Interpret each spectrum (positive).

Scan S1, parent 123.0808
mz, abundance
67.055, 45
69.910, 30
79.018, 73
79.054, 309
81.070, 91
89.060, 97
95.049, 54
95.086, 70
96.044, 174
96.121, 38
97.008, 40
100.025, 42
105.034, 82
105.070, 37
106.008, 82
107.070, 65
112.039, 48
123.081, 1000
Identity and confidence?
C8H11O+; most likely C8H10O as [M+H]+. No structure assigned. It comes off at 1.1 min.
Ranked candidates for C8H10O [M+H]+: 2-Phenylethanol, OCCc1ccccc1, p=12%; 1-Phenylethanol, CC(O)c1ccccc1, p=5%; 2-Ethylphenol, CCc1ccccc1O, p=5%; none of these, p=78%
Peak assignments: 123.081 precursor; 105.070 C8H9+ (H2O lost); 95.086 C7H11+ (CO lost); 95.049 C6H7O+ (C2H4 lost); 81.070 C6H9+ (C2H2O lost); 79.054 C6H7+ (C2H4O lost); 79.018 C5H3O+ (C3H8 lost); 67.055 C5H7+ (C3H4O lost)

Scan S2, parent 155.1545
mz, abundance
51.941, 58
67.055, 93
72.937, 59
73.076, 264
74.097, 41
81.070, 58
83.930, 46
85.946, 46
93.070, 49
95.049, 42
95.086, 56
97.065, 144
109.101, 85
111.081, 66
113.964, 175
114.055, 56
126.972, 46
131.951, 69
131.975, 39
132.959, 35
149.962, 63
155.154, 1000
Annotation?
Ion formula probably C9H19N2+. This spectrum alone may not be enough to confirm it. It comes off at 1.1 min.

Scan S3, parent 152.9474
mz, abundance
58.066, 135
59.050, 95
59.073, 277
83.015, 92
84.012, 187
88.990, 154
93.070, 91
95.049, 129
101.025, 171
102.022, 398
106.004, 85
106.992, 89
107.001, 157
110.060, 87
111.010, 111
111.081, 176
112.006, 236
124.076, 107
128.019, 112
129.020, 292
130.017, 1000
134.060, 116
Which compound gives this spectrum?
No formula scored well. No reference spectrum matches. It comes off at 1.2 min.

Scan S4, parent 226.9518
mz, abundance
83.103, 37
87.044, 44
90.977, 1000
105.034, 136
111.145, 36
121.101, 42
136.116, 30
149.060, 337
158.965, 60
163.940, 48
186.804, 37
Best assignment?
Likely salt cluster ion: C3HO4F3Na3+. It comes off at 1.2 min.

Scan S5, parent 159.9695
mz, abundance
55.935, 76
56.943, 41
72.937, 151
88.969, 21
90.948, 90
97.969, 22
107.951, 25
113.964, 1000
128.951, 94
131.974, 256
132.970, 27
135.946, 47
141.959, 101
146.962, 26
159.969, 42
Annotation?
Reads as inorganic or metal-containing ion. It comes off at 1.2 min.

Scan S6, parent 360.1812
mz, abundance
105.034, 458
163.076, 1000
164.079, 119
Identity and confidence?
[M+NH4]+ of C20H22O5; a weak lead is Di(propylene glycol) dibenzoate, CC(COCC(C)OC(=O)c1ccccc1)OC(=O)c1ccccc1 or something close to it. Class: Benzene and substituted derivatives. This scan alone may not settle the call. It comes off at 1.2 min.
Ranked candidates for C20H22O5 [M+NH4]+: Di(propylene glycol) dibenzoate, CC(COCC(C)OC(=O)c1ccccc1)OC(=O)c1ccccc1, p=29%; 2-(2-benzoyloxypropoxy)propyl benzoate, CC(COC(=O)c1ccccc1)OCC(C)OC(=O)c1ccccc1, p=15%; 2-(1-benzoyloxypropan-2-yloxy)propyl benzoate, CC(COC(=O)c1ccccc1)OC(C)COC(=O)c1ccccc1, p=8%; 3-(3-benzoyloxypropoxy)propyl benzoate, O=C(OCCCOCCCOC(=O)c1ccccc1)c1ccccc1, p=4%; none of these, p=44%
Peak assignments: 163.076 C10H11O2+; 105.034 C7H5O+

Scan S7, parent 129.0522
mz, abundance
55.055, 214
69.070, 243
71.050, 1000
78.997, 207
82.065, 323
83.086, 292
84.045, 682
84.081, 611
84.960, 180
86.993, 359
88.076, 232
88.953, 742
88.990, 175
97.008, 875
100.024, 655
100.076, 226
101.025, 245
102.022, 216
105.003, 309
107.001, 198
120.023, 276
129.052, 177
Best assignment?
Fragments with one fitting formula: 84.045 C4H6NO+. No formula scored well. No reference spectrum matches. It comes off at 1.3 min.

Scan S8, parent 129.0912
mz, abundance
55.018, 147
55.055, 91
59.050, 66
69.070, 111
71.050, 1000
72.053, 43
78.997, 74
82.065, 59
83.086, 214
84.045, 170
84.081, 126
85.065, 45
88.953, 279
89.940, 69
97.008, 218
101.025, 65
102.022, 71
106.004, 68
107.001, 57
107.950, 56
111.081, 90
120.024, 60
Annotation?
Neutral losses: CH2O2 to 83.086, C2H4O2 to 69.070. Fragments with one fitting formula: 111.081 C7H11O+, 84.081 C5H10N+, 84.045 C4H6NO+, 83.086 C6H11+, 82.065 C5H8N+, 71.050 C4H7O+, 69.070 C5H9+, 59.050 C3H7O+, 55.055 C4H7+, 55.018 C3H3O+. No formula scored well. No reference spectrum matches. It comes off at 1.3 min.

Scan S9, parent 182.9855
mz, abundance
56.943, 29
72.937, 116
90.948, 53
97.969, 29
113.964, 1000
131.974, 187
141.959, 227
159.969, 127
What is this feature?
Reads as inorganic or metal-containing ion. It comes off at 1.3 min.

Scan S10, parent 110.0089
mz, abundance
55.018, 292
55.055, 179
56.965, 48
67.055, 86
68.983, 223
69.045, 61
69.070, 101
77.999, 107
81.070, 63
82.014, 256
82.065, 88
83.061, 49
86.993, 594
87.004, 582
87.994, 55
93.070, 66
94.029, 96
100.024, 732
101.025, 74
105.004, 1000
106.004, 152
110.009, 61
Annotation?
Likely magnesium adduct ion: MgC3H4NO2+. It comes off at 1.3 min.

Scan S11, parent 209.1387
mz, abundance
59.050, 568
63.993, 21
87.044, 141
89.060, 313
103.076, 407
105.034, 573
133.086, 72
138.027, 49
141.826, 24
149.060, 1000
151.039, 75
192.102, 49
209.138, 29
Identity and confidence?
Composition C9H21O5+; not identified further. It comes off at 1.4 min.

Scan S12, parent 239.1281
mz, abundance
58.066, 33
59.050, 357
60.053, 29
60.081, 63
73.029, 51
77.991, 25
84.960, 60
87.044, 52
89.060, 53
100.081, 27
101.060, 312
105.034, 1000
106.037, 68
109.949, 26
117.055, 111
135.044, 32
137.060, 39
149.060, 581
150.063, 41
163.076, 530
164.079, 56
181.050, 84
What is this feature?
C13H19O4+; most likely C13H18O4 as [M+H]+. No structure assigned. It comes off at 1.4 min.
Peak assignments: 181.050 C9H9O4+ (C4H10 lost); 163.076 C10H11O2+ (C3H8O2 lost); 149.060 C9H9O2+ (C4H10O2 lost); 117.055 C5H9O3+; 105.034 C7H5O+; 101.060 C5H9O2+; 89.060 C4H9O2+; 87.044 C4H7O2+; 73.029 C3H5O2+; 59.050 C3H7O+

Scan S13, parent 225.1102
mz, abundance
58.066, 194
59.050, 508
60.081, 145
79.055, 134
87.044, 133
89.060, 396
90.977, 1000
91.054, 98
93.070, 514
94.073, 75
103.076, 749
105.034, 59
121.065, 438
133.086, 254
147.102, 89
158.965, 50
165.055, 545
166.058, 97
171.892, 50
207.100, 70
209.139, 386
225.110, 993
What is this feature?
Ion formula probably C10H18NaO4+. This spectrum alone may not be enough to confirm it. It comes off at 1.4 min.
Peak assignments: 225.110 precursor; 207.100 C10H16NaO3+ (H2O lost); 147.102 C7H15O3+ (C3H3NaO lost); 133.086 C6H13O3+ (C4H5NaO lost); 121.065 C8H9O+; 105.034 C7H5O+; 103.076 C5H11O2+; 93.070 C7H9+; 91.054 C7H7+; 89.060 C4H9O2+; 87.044 C4H7O2+; 79.055 C6H7+; 59.050 C3H7O+

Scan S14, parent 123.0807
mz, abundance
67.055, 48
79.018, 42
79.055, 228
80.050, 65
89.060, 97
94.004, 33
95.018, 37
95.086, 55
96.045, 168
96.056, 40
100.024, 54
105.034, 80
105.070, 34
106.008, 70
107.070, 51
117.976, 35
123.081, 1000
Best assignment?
C8H11O+; most likely C8H10O as [M+H]+. No structure assigned. It comes off at 1.4 min.

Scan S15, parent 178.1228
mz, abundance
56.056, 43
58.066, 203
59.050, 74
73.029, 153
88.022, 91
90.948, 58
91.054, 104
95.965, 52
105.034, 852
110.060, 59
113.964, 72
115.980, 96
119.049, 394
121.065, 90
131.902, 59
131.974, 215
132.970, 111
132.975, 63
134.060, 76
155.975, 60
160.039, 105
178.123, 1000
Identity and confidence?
Tentatively trimethyl(phenacyl)azanium, C[N+](C)(C)CC(=O)c1ccccc1 (C11H16NO, [M]+). This scan alone may not settle the call. It comes off at 1.5 min.
Ranked candidates for C11H16NO [M]+: trimethyl(phenacyl)azanium, C[N+](C)(C)CC(=O)c1ccccc1, p=50%; none of these, p=50%
Peak assignments: 178.123 precursor; 134.060 C8H8NO+ (C3H8 lost); 121.065 C8H9O+ (C3H7N lost); 119.049 C8H7O+ (C3H9N lost); 110.060 C6H8NO+ (C5H8 lost); 105.034 C7H5O+ (C4H11N lost); 91.054 C7H7+ (C4H9NO lost); 59.050 C3H7O+; 58.066 C3H8N+

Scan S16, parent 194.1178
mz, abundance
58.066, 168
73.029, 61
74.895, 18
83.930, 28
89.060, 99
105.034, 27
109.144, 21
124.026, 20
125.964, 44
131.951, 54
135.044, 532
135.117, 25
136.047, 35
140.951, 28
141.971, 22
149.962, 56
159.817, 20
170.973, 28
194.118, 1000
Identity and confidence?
Ion formula probably C11H16NO2+. It comes off at 1.5 min.
Ranked candidates for C11H16NO2 [M]+: (3-carboxyphenyl)methyl-trimethylazanium, C[N+](C)(C)Cc1cccc(C(=O)O)c1, p=37%; (4-carboxyphenyl)methyl-trimethylazanium, C[N+](C)(C)Cc1ccc(C(=O)O)cc1, p=5%; none of these, p=58%
Peak assignments: 194.118 precursor; 135.117 C10H15+ (CHNO2 lost); 135.044 C8H7O2+ (C3H9N lost); 105.034 C7H5O+ (C4H11NO lost); 73.029 C3H5O2+; 58.066 C3H8N+

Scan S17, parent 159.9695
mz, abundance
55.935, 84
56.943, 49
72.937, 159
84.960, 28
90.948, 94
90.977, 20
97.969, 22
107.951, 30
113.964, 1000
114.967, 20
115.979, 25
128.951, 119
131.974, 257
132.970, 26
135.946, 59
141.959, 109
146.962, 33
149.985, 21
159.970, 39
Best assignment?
Reads as inorganic or metal-containing ion. It comes off at 1.6 min.

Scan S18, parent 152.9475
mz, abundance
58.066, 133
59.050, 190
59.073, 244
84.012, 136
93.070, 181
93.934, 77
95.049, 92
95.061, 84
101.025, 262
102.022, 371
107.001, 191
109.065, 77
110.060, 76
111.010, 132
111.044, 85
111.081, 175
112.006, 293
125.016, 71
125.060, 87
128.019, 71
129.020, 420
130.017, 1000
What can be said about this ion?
No formula scored well. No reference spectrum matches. It comes off at 1.6 min.

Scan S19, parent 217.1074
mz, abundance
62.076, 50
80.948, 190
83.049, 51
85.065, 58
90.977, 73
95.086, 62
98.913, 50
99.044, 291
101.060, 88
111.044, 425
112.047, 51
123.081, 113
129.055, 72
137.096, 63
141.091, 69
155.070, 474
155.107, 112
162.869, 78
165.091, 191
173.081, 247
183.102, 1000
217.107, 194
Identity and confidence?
C10H17O5+; most likely C10H16O5 as [M+H]+. No structure assigned. This scan alone may not settle the call. It comes off at 1.6 min.
Ranked candidates: Lactone G (AA-DEG), O=C1CCCCC(=O)OCCOCCO1 as [M+H]+, p=7%; bis(2-hydroxyethyl) hexanedioate, O=C(CCCCC(=O)OCCO)OCCO as [M+H-H2O]+, p=4%; none of these, p=89%
Peak assignments: 217.107 precursor; 173.081 C8H13O4+ (C2H4O lost); 155.107 C9H15O2+ (CH2O3 lost); 155.070 C8H11O3+ (C2H6O2 lost); 141.091 C8H13O2+ (C2H4O3 lost); 137.096 C9H13O+ (CH4O4 lost); 129.055 C6H9O3+ (C4H8O2 lost); 123.081 C8H11O+ (C2H6O4 lost); 111.044 C6H7O2+; 101.060 C5H9O2+; 99.044 C5H7O2+; 95.086 C7H11+; 85.065 C5H9O+; 83.049 C5H7O+

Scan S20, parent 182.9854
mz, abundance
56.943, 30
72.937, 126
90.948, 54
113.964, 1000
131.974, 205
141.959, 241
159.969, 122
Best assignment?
Reads as inorganic or metal-containing ion. It comes off at 1.6 min.

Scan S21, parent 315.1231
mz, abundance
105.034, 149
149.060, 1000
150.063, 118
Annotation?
[M+H]+ of C18H18O5, probably Diethylene glycol dibenzoate, O=C(OCCOCCOC(=O)c1ccccc1)c1ccccc1. It comes off at 1.7 min.
Ranked candidates for C18H18O5 [M+H]+: Diethylene glycol dibenzoate, O=C(OCCOCCOC(=O)c1ccccc1)c1ccccc1, p=84%; none of these, p=16%
Peak assignments: 149.060 C9H9O2+ (piece *CCOC(=O)c1ccccc1); 105.034 C7H5O+ benzoyl

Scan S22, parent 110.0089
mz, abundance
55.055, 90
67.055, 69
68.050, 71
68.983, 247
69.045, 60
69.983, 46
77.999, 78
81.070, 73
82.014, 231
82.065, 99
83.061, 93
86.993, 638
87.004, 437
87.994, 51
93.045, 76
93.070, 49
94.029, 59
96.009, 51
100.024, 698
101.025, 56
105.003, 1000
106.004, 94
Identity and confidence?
Likely magnesium adduct ion: MgC3H4NO2+. It comes off at 1.7 min.

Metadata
Acquired on: Q Exactive
Study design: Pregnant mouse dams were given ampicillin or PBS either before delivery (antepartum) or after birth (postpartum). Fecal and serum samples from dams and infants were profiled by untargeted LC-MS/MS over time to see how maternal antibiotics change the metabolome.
Method: C18 positive mode DDA Q Exactive
Run type: blank
Study: Maternal Infant Mouse Antibiotics
Keywords: antibiotics, milk
